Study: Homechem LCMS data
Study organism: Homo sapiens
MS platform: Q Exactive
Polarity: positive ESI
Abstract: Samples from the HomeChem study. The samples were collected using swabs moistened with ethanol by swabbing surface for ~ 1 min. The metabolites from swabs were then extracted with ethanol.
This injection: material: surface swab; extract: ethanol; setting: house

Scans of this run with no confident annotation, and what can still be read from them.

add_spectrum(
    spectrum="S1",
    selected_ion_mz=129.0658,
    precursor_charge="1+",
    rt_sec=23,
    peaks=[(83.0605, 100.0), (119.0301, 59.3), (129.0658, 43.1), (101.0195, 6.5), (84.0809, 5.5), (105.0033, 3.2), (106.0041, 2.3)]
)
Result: Ion C5H9N2O2+, likely [M+H]+ of C5H8N2O2; structure open. Confidence 0.78.
Possible structures for C5H8N2O2 [M+H]+ (probability): 1,4,5,6-tetrahydropyridazine-6-carboxylic acid, O=C(O)C1CCC=NN1 (0.12); 1,2,5,6-tetrahydropyrimidine-6-carboxylic acid, O=C(O)C1CC=NCN1 (0.09); 2-Amino-4-cyanobutanoic acid, N#CCCC(N)C(=O)O (0.07); 3-methyl-4,5-dihydro-1H-pyrazole-5-carboxylic acid, CC1=NNC(C(=O)O)C1 (0.04); something else (0.68)
Fragment ions: m/z 129.0658 C5H9N2O2+ precursor; m/z 83.0605 C4H7N2+ (CH2O2 lost)

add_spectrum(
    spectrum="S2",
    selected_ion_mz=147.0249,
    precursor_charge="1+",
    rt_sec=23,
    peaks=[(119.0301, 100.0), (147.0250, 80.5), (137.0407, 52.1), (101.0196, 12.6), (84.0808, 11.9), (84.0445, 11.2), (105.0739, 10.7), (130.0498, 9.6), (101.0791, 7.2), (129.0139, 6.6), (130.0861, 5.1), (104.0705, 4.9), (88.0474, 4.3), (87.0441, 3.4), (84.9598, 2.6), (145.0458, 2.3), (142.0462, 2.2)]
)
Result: Likely magnesium adduct ion: MgC2H7N2O4+. Confidence 0.55.

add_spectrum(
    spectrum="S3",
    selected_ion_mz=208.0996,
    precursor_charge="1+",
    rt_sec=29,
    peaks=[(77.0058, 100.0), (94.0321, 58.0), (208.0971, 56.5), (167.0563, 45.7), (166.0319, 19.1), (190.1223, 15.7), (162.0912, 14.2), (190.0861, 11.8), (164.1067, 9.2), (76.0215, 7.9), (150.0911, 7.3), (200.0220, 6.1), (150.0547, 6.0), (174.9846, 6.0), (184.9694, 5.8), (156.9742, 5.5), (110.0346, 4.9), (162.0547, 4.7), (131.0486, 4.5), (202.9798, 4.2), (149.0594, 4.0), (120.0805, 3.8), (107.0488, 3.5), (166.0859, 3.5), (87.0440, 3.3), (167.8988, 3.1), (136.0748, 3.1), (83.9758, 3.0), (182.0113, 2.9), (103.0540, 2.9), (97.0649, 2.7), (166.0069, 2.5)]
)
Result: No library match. No formula scored well.

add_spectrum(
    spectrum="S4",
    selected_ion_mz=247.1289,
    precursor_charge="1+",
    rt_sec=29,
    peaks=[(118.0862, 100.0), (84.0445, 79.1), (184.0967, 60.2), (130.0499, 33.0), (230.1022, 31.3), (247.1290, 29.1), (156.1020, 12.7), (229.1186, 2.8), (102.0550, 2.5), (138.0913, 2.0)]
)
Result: [M+H]+ of C10H18N2O5, probably gamma-glutamylvaline, CC(C)C(NC(=O)CCC(N)C(=O)O)C(=O)O. Class: Carboxylic acids and derivatives. Confidence 0.72.
Possible structures for C10H18N2O5 [M+H]+ (probability): gamma-glutamylvaline, CC(C)C(NC(=O)CCC(N)C(=O)O)C(=O)O (0.72); 2-amino-5-[[(1S)-1-carboxybutyl]amino]-5-oxopentanoic acid, CCCC(NC(=O)CCC(N)C(=O)O)C(=O)O (0.08); something else (0.20)
Fragment ions: m/z 247.1290 C10H19N2O5+ precursor; m/z 230.1022 C10H16NO5+ (NH3 lost); m/z 184.0967 C9H14NO3+ (CH5NO2 lost); m/z 156.1020 C8H14NO2+ (C2H5NO3 lost); m/z 130.0499 C5H8NO3+ (piece *C(=O)CCC(N)C(=O)O); m/z 118.0862 C5H12NO2+ (piece *NC(C(=O)O)C(C)C); m/z 84.0445 C4H6NO+

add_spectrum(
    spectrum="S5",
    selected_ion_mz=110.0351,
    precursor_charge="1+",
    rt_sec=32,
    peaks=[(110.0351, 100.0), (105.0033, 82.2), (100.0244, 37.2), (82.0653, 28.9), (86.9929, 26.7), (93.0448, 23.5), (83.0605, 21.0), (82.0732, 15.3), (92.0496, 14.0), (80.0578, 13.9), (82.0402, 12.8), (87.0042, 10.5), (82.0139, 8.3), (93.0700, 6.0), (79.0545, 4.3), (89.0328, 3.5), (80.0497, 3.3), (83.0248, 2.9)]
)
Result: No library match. No formula scored well. Precursor loses CO to 82.0402. By mass alone: 82.0402 C3H4N3+.

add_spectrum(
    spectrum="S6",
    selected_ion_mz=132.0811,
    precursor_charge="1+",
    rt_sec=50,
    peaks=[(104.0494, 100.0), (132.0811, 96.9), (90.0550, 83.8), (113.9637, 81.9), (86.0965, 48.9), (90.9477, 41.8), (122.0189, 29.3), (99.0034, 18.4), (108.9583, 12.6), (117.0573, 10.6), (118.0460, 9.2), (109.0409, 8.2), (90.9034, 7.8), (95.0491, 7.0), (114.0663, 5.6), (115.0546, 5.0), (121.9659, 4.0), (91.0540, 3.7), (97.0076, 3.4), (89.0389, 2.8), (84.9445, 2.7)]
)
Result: Tentative composition C9H10N+. Possibly formed in the source.

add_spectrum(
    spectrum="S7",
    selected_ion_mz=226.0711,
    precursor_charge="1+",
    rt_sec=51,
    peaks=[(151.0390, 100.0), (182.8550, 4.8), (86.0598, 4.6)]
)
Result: Tentative composition C10H12NO5+. Class: Carboxylic acids and derivatives. Confidence 0.90.
Fragment ions: m/z 151.0390 C8H7O3+ (C2H5NO2 lost); m/z 86.0598 C4H8NO+

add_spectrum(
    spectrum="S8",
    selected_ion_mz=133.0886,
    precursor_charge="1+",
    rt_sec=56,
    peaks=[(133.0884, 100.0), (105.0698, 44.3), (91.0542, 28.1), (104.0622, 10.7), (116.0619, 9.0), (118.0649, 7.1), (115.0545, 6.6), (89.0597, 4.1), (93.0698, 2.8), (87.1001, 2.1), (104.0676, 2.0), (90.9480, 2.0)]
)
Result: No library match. No formula scored well. Precursor loses NH3 to 116.0619. By mass alone: 118.0649 C8H8N+, 105.0698 C8H9+, 93.0698 C7H9+, 91.0542 C7H7+. Possible markers: 91.0542 (benzyl or tropylium).
